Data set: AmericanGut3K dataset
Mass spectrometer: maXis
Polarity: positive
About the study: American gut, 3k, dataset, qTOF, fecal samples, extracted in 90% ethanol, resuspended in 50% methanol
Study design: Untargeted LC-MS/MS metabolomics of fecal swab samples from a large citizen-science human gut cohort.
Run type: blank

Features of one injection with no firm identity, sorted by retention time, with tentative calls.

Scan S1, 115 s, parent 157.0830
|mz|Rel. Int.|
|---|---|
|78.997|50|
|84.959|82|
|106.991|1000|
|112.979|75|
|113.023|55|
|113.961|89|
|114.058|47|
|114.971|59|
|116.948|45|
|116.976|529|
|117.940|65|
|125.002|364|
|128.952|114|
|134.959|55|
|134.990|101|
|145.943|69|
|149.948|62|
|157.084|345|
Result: Tentative composition C6H14NaO3+. Some main peaks are unassigned, so the spectrum may be mixed.

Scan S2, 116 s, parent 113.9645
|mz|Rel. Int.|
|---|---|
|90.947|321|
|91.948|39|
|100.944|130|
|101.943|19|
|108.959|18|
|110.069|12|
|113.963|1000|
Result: Likely iron adduct ion: FeC2H4NO+.

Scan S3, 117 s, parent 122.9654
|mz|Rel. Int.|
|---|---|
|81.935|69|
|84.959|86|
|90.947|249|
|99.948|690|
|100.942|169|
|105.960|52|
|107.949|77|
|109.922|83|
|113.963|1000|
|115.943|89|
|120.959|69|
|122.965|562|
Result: Likely inorganic or metal-containing ion.

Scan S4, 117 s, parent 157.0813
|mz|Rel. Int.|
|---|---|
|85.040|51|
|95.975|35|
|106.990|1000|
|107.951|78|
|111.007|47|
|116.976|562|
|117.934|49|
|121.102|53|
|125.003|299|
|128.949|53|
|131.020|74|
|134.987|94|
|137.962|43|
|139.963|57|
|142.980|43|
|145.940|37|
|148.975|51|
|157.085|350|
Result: Formula: undetermined. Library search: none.

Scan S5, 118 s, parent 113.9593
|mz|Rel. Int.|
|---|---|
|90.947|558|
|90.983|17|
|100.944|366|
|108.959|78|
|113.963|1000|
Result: Likely inorganic or metal-containing ion.

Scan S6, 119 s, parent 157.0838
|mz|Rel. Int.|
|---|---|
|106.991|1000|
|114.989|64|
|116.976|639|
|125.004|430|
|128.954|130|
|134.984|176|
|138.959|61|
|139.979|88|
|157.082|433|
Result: Tentative composition C6H14NaO3+. Some main peaks are unassigned, so the spectrum may be mixed.

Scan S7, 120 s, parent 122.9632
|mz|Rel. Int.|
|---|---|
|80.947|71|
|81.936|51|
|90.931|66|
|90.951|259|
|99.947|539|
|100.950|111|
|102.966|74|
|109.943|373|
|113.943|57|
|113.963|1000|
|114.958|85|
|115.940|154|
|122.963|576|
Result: Likely inorganic or metal-containing ion.

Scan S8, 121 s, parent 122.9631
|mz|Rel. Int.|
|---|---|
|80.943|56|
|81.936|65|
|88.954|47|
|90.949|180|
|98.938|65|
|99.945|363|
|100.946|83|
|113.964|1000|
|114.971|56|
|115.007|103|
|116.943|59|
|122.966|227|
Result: Likely inorganic or metal-containing ion.

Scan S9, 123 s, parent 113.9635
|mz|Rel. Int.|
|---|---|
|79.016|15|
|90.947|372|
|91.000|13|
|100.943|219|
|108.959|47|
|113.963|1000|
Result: Likely inorganic or metal-containing ion.

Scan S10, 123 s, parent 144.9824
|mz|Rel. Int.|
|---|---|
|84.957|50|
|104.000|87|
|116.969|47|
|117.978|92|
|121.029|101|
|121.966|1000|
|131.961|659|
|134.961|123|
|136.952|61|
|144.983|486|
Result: Likely inorganic or metal-containing ion.

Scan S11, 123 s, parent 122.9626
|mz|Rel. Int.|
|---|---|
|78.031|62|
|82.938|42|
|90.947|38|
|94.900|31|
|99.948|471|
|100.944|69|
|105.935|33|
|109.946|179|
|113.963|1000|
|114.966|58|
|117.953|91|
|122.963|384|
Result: Likely inorganic or metal-containing ion.

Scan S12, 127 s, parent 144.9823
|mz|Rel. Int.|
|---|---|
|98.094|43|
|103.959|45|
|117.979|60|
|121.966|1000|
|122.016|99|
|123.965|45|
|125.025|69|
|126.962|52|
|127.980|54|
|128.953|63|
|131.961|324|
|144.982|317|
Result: Likely inorganic or metal-containing ion.

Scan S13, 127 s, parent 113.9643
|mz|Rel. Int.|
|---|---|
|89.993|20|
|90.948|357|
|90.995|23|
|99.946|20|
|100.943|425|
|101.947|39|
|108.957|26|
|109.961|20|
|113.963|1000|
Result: Likely iron adduct ion: FeC2H4NO+.

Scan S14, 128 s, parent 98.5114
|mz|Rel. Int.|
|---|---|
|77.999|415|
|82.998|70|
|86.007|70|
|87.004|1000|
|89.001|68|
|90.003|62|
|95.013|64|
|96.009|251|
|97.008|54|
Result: Formula: undetermined. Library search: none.

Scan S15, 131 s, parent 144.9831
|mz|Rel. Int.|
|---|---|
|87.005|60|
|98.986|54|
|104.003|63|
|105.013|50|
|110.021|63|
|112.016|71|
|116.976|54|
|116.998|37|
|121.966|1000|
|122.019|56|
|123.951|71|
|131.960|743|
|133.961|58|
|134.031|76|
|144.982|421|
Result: Likely inorganic or metal-containing ion.

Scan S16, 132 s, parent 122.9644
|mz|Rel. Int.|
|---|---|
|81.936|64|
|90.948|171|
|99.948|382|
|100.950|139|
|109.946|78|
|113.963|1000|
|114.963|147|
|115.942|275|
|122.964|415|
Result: Likely inorganic or metal-containing ion.

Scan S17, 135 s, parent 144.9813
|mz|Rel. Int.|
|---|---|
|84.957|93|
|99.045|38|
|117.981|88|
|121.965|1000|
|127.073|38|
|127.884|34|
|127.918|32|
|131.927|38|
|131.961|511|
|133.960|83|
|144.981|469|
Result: Likely inorganic or metal-containing ion.

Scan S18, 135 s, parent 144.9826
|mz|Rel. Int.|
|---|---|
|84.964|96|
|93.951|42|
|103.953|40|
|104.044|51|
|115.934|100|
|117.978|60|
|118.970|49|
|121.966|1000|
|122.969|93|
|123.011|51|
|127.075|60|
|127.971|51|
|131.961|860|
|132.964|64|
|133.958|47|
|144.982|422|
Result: Likely inorganic or metal-containing ion.

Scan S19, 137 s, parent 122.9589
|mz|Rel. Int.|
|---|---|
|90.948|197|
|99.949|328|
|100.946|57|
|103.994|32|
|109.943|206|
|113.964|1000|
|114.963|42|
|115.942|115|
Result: Likely inorganic or metal-containing ion.

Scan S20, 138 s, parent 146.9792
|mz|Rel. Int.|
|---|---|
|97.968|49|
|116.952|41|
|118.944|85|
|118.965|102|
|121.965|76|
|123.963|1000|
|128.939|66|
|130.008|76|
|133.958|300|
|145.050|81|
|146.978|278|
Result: Likely inorganic or metal-containing ion.

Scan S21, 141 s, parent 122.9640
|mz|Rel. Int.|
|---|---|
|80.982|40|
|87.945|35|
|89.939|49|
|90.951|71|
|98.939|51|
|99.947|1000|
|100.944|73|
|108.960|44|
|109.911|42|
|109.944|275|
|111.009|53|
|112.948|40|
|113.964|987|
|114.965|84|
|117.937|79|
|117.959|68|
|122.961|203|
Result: Likely inorganic or metal-containing ion.

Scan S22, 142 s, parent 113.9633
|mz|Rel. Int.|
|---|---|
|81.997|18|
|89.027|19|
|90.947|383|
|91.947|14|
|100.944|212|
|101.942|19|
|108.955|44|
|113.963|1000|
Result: Likely inorganic or metal-containing ion.

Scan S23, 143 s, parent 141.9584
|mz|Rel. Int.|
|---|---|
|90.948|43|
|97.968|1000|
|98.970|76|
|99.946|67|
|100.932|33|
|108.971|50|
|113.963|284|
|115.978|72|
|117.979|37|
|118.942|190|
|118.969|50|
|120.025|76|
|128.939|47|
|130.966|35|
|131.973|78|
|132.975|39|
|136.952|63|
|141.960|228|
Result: Likely inorganic or metal-containing ion.

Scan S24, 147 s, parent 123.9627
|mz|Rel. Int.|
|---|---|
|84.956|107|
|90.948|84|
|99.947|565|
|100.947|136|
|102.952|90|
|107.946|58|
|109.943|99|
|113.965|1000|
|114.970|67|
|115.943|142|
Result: Likely inorganic or metal-containing ion.

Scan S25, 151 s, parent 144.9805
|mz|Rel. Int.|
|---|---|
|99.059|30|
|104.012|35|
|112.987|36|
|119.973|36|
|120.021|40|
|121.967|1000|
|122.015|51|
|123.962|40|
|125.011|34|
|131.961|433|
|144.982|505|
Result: Likely inorganic or metal-containing ion.
